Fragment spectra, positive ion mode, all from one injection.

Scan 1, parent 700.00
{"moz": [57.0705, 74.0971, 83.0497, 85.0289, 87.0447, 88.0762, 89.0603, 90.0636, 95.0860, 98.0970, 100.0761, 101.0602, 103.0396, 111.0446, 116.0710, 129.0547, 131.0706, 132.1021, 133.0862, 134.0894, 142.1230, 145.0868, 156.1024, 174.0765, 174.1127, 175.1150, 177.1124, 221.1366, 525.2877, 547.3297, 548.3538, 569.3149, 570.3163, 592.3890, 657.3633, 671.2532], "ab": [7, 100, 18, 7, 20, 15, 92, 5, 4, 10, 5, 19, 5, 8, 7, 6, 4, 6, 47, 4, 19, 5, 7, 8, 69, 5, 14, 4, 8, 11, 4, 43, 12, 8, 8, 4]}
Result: Low-mass fragments fit 174.1127 C8H16NO3+, 174.0765 C7H12NO4+, 156.1024 C8H14NO2+, 142.1230 C8H16NO+, 133.0862 C6H13O3+, 132.1021 C6H14NO2+, 129.0547 C6H9O3+, 116.0710 C5H10NO2+, 111.0446 C6H7O2+, 101.0602 C5H9O2+, 98.0970 C6H12N+, 89.0603 C4H9O2+, 88.0762 C4H10NO+, 87.0447 C4H7O2+, 85.0289 C4H5O2+, 83.0497 C5H7O+, 74.0971 C4H12N+, 57.0705 C4H9+. It comes off at 4.1 min.

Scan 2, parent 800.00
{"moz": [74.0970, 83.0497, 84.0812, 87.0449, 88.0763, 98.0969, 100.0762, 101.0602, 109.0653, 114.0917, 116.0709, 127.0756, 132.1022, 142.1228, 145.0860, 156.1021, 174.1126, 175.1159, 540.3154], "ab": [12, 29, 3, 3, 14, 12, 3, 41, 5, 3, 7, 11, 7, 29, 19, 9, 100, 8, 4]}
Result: Low-mass fragments fit 174.1126 C8H16NO3+, 156.1021 C8H14NO2+, 145.0860 C7H13O3+, 142.1228 C8H16NO+, 132.1022 C6H14NO2+, 127.0756 C7H11O2+, 116.0709 C5H10NO2+, 109.0653 C7H9O+, 101.0602 C5H9O2+, 98.0969 C6H12N+, 88.0763 C4H10NO+, 83.0497 C5H7O+, 74.0970 C4H12N+. It comes off at 4.1 min.

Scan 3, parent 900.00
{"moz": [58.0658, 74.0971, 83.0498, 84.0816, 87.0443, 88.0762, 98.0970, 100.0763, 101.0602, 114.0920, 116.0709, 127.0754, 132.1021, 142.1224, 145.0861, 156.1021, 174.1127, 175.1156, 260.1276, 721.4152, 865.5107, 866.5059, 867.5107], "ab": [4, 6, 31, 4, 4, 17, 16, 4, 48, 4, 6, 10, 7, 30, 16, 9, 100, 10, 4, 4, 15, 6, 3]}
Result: Low-mass fragments fit 174.1127 C8H16NO3+, 156.1021 C8H14NO2+, 145.0861 C7H13O3+, 142.1224 C8H16NO+, 132.1021 C6H14NO2+, 127.0754 C7H11O2+, 116.0709 C5H10NO2+, 101.0602 C5H9O2+, 98.0970 C6H12N+, 88.0762 C4H10NO+, 83.0498 C5H7O+, 74.0971 C4H12N+. It comes off at 4.1 min.

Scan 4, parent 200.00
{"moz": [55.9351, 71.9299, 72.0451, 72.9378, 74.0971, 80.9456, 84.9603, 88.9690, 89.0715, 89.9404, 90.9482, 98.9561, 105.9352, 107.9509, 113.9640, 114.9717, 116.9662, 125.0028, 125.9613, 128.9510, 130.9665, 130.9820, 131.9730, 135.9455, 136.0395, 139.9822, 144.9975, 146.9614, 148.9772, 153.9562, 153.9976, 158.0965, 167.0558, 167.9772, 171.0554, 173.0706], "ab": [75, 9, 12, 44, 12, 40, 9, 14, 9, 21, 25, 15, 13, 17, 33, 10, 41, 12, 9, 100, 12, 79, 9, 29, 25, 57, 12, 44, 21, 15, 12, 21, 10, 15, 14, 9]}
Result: Likely inorganic or metal-containing ion. It comes off at 4.1 min.

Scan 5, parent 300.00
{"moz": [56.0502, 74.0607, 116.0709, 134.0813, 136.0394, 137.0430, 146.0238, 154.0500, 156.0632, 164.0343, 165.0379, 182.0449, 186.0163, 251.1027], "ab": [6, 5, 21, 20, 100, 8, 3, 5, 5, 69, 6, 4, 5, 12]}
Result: Not annotated. It comes off at 4.1 min.

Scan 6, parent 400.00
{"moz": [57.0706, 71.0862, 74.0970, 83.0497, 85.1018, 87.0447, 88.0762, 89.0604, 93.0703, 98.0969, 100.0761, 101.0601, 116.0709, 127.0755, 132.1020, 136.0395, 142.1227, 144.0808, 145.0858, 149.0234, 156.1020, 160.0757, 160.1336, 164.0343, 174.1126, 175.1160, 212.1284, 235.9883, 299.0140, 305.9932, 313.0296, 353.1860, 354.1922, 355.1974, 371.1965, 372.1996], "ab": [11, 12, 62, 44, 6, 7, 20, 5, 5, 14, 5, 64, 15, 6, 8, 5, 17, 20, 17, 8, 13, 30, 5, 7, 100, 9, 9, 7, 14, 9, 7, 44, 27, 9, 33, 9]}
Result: Low-mass fragments fit 174.1126 C8H16NO3+, 160.1336 C8H18NO2+, 156.1020 C8H14NO2+, 145.0858 C7H13O3+, 144.0808 C10H10N+, 142.1227 C8H16NO+, 132.1020 C6H14NO2+, 127.0755 C7H11O2+, 116.0709 C5H10NO2+, 101.0601 C5H9O2+, 100.0761 C5H10NO+, 98.0969 C6H12N+, 93.0703 C7H9+, 89.0604 C4H9O2+, 88.0762 C4H10NO+, 87.0447 C4H7O2+, 85.1018 C6H13+, 83.0497 C5H7O+, 74.0970 C4H12N+, 71.0862 C5H11+. It comes off at 4.1 min.

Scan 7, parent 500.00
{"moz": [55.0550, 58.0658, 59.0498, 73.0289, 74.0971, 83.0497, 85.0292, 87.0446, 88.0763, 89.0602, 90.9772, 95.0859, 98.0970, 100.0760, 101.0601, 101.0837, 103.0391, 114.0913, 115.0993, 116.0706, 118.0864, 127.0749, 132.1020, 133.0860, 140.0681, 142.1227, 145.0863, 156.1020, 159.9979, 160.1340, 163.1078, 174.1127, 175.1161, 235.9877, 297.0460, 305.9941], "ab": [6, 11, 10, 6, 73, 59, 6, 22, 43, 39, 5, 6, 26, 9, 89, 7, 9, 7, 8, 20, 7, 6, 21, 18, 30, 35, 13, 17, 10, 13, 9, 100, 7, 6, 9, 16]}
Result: Low-mass fragments fit 174.1127 C8H16NO3+, 163.1078 C6H15N2O3+, 160.1340 C8H18NO2+, 156.1020 C8H14NO2+, 145.0863 C7H13O3+, 142.1227 C8H16NO+, 133.0860 C6H13O3+, 132.1020 C6H14NO2+, 118.0864 C5H12NO2+, 116.0706 C5H10NO2+, 114.0913 C6H12NO+, 103.0391 C4H7O3+, 101.0601 C5H9O2+, 100.0760 C5H10NO+, 98.0970 C6H12N+, 95.0859 C7H11+, 89.0602 C4H9O2+, 88.0763 C4H10NO+, 87.0446 C4H7O2+, 83.0497 C5H7O+, 74.0971 C4H12N+, 73.0289 C3H5O2+, 58.0658 C3H8N+. It comes off at 4.1 min.

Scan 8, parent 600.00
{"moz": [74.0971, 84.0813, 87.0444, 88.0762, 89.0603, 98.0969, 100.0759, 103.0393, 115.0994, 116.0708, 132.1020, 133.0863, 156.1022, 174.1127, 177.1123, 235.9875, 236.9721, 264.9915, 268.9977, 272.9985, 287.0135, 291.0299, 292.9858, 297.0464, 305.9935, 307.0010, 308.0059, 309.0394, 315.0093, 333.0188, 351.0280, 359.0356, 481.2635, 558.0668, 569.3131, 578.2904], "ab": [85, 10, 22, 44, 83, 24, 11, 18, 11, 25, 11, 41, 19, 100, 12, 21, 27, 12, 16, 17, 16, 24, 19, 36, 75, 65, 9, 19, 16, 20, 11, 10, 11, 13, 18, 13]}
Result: Low-mass fragments fit 174.1127 C8H16NO3+, 156.1022 C8H14NO2+, 133.0863 C6H13O3+, 132.1020 C6H14NO2+, 116.0708 C5H10NO2+, 103.0393 C4H7O3+, 100.0759 C5H10NO+, 98.0969 C6H12N+, 89.0603 C4H9O2+, 88.0762 C4H10NO+, 87.0444 C4H7O2+, 84.0813 C5H10N+, 74.0971 C4H12N+. It comes off at 4.1 min.

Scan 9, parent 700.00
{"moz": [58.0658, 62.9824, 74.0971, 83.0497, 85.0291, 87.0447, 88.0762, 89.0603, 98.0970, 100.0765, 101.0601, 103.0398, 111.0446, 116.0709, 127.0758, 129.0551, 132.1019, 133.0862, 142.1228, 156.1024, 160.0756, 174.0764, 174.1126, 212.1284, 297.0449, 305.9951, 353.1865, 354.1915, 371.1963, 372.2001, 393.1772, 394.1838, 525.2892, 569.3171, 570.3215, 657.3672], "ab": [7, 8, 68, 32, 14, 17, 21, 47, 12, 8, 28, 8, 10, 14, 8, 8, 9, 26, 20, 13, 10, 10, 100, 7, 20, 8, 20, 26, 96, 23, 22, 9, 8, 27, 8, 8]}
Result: Low-mass fragments fit 174.1126 C8H16NO3+, 174.0764 C7H12NO4+, 156.1024 C8H14NO2+, 142.1228 C8H16NO+, 133.0862 C6H13O3+, 132.1019 C6H14NO2+, 129.0551 C6H9O3+, 127.0758 C7H11O2+, 116.0709 C5H10NO2+, 111.0446 C6H7O2+, 101.0601 C5H9O2+, 98.0970 C6H12N+, 89.0603 C4H9O2+, 88.0762 C4H10NO+, 87.0447 C4H7O2+, 85.0291 C4H5O2+, 83.0497 C5H7O+, 74.0971 C4H12N+, 58.0658 C3H8N+. It comes off at 4.1 min.

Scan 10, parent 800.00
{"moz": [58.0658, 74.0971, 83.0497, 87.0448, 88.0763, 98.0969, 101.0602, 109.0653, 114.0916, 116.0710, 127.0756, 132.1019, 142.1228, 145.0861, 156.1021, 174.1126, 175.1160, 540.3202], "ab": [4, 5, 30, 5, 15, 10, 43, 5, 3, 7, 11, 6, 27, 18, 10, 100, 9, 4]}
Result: Low-mass fragments fit 174.1126 C8H16NO3+, 156.1021 C8H14NO2+, 145.0861 C7H13O3+, 142.1228 C8H16NO+, 132.1019 C6H14NO2+, 127.0756 C7H11O2+, 116.0710 C5H10NO2+, 109.0653 C7H9O+, 101.0602 C5H9O2+, 98.0969 C6H12N+, 88.0763 C4H10NO+, 83.0497 C5H7O+. It comes off at 4.1 min.

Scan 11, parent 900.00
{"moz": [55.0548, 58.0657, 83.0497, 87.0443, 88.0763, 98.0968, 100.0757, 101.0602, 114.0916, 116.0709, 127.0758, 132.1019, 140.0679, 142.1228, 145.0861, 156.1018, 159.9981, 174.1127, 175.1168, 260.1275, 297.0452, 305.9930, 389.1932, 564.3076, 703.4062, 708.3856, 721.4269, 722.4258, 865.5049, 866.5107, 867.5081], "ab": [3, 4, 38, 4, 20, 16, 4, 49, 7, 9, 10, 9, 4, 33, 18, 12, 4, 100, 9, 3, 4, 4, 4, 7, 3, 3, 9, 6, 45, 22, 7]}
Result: Low-mass fragments fit 174.1127 C8H16NO3+, 156.1018 C8H14NO2+, 145.0861 C7H13O3+, 142.1228 C8H16NO+, 132.1019 C6H14NO2+, 127.0758 C7H11O2+, 116.0709 C5H10NO2+, 114.0916 C6H12NO+, 101.0602 C5H9O2+, 98.0968 C6H12N+, 88.0763 C4H10NO+, 83.0497 C5H7O+. It comes off at 4.1 min.

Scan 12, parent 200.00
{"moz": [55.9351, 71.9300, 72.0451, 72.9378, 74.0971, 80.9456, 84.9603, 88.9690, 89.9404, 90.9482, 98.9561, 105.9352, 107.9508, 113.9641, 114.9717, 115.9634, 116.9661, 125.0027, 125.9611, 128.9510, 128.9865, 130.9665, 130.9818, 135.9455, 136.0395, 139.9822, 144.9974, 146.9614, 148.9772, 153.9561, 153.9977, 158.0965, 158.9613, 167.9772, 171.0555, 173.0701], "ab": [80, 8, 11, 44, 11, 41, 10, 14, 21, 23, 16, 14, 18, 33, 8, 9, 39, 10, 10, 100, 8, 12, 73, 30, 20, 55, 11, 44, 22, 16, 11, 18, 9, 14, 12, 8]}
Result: Likely inorganic or metal-containing ion. It comes off at 4.1 min.

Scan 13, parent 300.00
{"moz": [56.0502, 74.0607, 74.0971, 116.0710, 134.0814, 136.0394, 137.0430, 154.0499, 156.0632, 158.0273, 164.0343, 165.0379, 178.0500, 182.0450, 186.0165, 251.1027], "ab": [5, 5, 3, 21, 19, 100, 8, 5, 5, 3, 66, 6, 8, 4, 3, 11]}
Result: Not annotated. It comes off at 4.1 min.

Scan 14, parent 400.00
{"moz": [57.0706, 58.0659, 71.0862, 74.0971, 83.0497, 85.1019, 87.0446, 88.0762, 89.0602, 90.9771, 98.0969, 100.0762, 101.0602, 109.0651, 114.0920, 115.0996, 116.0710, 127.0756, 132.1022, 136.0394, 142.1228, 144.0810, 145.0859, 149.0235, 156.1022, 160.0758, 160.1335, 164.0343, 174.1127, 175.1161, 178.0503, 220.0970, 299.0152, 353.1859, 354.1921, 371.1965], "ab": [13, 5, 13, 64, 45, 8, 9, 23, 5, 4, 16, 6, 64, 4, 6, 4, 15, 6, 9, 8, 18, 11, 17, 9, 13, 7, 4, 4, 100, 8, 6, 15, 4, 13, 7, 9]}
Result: Low-mass fragments fit 174.1127 C8H16NO3+, 156.1022 C8H14NO2+, 145.0859 C7H13O3+, 144.0810 C10H10N+, 142.1228 C8H16NO+, 132.1022 C6H14NO2+, 127.0756 C7H11O2+, 116.0710 C5H10NO2+, 114.0920 C6H12NO+, 101.0602 C5H9O2+, 100.0762 C5H10NO+, 98.0969 C6H12N+, 89.0602 C4H9O2+, 88.0762 C4H10NO+, 87.0446 C4H7O2+, 85.1019 C6H13+, 83.0497 C5H7O+, 74.0971 C4H12N+. It comes off at 4.1 min.

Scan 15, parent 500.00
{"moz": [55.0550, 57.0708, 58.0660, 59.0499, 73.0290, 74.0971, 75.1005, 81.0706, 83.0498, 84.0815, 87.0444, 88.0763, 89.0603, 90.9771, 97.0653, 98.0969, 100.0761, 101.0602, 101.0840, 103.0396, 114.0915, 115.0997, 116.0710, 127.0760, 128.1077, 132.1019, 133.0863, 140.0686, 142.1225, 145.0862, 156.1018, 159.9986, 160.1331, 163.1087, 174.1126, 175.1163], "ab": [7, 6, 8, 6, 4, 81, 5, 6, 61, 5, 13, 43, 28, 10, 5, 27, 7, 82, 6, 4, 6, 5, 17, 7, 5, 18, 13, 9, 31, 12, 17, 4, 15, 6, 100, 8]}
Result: Low-mass fragments fit 174.1126 C8H16NO3+, 160.1331 C8H18NO2+, 156.1018 C8H14NO2+, 145.0862 C7H13O3+, 142.1225 C8H16NO+, 133.0863 C6H13O3+, 132.1019 C6H14NO2+, 127.0760 C7H11O2+, 116.0710 C5H10NO2+, 114.0915 C6H12NO+, 101.0602 C5H9O2+, 100.0761 C5H10NO+, 98.0969 C6H12N+, 89.0603 C4H9O2+, 88.0763 C4H10NO+, 87.0444 C4H7O2+, 83.0498 C5H7O+, 81.0706 C6H9+, 74.0971 C4H12N+. It comes off at 4.1 min.

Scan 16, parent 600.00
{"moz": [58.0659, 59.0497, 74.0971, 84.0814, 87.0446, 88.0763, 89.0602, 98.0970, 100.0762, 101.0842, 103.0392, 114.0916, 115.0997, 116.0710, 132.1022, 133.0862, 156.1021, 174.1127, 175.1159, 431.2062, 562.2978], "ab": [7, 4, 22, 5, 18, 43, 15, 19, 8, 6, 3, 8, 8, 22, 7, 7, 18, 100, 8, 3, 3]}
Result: Low-mass fragments fit 174.1127 C8H16NO3+, 156.1021 C8H14NO2+, 133.0862 C6H13O3+, 132.1022 C6H14NO2+, 116.0710 C5H10NO2+, 114.0916 C6H12NO+, 100.0762 C5H10NO+, 98.0970 C6H12N+, 89.0602 C4H9O2+, 88.0763 C4H10NO+, 87.0446 C4H7O2+, 74.0971 C4H12N+. It comes off at 4.2 min.

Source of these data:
Acquired on: Q Exactive HF
Preparation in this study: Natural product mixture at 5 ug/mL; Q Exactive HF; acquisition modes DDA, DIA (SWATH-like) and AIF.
Dose: 5 ug/mL
Material: mixture of natural product standards
Method: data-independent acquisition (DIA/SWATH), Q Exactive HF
Run type: standard
Dataset: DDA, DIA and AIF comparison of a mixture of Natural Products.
